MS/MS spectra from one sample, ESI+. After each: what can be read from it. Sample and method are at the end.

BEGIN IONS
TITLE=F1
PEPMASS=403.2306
273.1663 1
331.1726 100 C14H28NaO7+
331.2097 77 C15H32NaO6+
385.1656 1
403.2316 69 precursor
END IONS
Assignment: Best ion formula, uncertain: C18H36NaO8+. Elutes at 6.4 min.
Ranked candidates for C18H36O8 [M+Na]+: CC(O)COC(C)COC(C)COC(C)COC(C)COCCC(=O)O, p=13%; CCC(C)COCCOCCOCCOCCOCCOCCC(=O)O, p=9%; CC(O)COC(C)COC(C)COC(C)COC(C)COC(C)C(=O)O (in silico), p=8%; not listed, p=70%

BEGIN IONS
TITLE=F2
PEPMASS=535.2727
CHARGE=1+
81.0696 1
89.0595 1
93.0697 1
95.0485 1
95.0852 1
99.0437 1
107.0850 1
109.0641 2
111.0437 1
117.0540 2
119.0847 1
121.0643 1
121.1010 1
123.0799 1
133.1006 1
137.0588 2
149.0966 1
151.0745 1
177.0907 1
181.0849 1
243.1353 1
303.1414 1
361.1803 1
405.2468 21 C18H38NaO8+
463.2516 64 C20H40NaO10+
477.2665 6 C21H42NaO10+
503.3077 1
535.2731 100 precursor
END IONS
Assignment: C23H44NaO12+; most likely C23H44O12 as [M+Na]+. No structure assigned. This ion alone may not settle the call. Elutes at 6.4 min.

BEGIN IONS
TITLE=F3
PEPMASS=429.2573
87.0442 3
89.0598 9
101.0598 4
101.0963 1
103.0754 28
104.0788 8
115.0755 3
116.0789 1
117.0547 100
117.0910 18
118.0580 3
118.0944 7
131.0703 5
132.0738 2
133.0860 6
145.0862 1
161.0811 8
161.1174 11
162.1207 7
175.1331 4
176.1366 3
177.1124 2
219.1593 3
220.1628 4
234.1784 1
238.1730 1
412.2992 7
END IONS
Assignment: Fragments with one fitting formula: 161.1174 C8H17O3+, 161.0811 C7H13O4+, 133.0860 C6H13O3+, 131.0703 C6H11O3+, 117.0910 C6H13O2+, 117.0547 C5H9O3+, 103.0754 C5H11O2+, 89.0598 C4H9O2+. No formula scored well. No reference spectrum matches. Elutes at 6.4 min.

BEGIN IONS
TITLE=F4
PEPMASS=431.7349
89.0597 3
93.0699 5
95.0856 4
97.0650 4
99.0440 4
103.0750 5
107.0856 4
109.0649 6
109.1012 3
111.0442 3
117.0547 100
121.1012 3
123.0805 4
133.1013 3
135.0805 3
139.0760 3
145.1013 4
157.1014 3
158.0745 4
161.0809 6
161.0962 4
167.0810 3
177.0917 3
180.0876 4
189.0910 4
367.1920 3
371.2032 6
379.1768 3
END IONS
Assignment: Fragments with one fitting formula: 161.0809 C7H13O4+, 117.0547 C5H9O3+, 109.0649 C7H9O+, 103.0750 C5H11O2+. No formula scored well. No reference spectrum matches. Elutes at 6.4 min.

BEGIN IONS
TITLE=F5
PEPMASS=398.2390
85.0649 2
87.0442 3
103.0390 1
103.0754 14 C5H11O2+
117.0547 23 C5H9O3+
117.0910 6 C6H13O2+
131.0703 100 C6H11O3+
145.0860 28 C7H13O3+
175.1330 2
189.1120 5 C9H17O4+
247.1541 1
257.1170 1
257.1552 1
299.1635 2
303.1595 2
317.1379 2
317.1743 3
321.1697 3
327.1590 1
335.1475 2
345.1324 1
345.1694 3
349.1272 1
363.1423 4
363.1805 5
381.1521 2
381.1920 2
381.2481 4
END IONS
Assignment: Best ion formula, uncertain: C17H36NO9+. Elutes at 6.5 min.

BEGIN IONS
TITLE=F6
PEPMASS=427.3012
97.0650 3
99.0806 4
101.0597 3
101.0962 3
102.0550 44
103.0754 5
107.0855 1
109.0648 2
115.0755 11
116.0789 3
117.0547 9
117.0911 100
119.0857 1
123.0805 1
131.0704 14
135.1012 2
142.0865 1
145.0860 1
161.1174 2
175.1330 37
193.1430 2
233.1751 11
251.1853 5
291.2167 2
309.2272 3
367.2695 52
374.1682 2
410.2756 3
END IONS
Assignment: Fragments with one fitting formula: 131.0704 C6H11O3+, 117.0911 C6H13O2+, 117.0547 C5H9O3+, 115.0755 C6H11O2+, 102.0550 C4H8NO2+. Formula candidates: C19H43N2O8+, score 0.15. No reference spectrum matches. Elutes at 6.5 min.

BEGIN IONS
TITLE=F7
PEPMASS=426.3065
97.0649 21 C6H9O+
101.0598 56 C5H9O2+
103.0754 85 C5H11O2+
115.0755 100 C6H11O2+
117.0547 33 C5H9O3+
117.0911 44 C6H13O2+
118.0579 8
131.0704 26 C6H11O3+
161.1175 35 C8H17O3+
175.1331 11 C9H19O3+
217.1438 6 C11H21O4+
219.1595 16 C11H23O4+
285.1490 9
299.1642 6
313.1438 9
317.1380 6
327.1597 11
331.1543 7
333.2283 7 C17H33O6+
345.1698 14
363.1461 6
363.1820 9
373.1645 17
373.2028 6
377.1632 7
391.1761 25
408.2335 8
409.1885 12
END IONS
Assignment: C20H44NO8+; most likely C20H40O8 as [M+NH4]+. No structure assigned. Elutes at 6.6 min.

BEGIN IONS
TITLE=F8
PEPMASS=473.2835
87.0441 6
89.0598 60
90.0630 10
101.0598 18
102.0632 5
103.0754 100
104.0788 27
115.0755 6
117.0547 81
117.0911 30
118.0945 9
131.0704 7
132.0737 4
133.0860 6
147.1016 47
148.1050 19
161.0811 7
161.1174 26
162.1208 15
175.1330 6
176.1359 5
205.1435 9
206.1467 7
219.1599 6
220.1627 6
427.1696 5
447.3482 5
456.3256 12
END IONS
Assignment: Fragments with one fitting formula: 161.1174 C8H17O3+, 161.0811 C7H13O4+, 147.1016 C7H15O3+, 133.0860 C6H13O3+, 131.0704 C6H11O3+, 117.0911 C6H13O2+, 117.0547 C5H9O3+, 115.0755 C6H11O2+, 103.0754 C5H11O2+, 101.0598 C5H9O2+, 89.0598 C4H9O2+, 87.0441 C4H7O2+. Possible markers: 89.0598 (polyethylene glycol unit). No formula scored well. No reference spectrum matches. Elutes at 6.6 min.

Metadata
Source given for the study: environmental samples
Instrument: Q Exactive
Sample: material: seawater dissolved organic matter extract; setting: dark incubation experiment; extract: PPL solid-phase extraction, methanol eluate
Title: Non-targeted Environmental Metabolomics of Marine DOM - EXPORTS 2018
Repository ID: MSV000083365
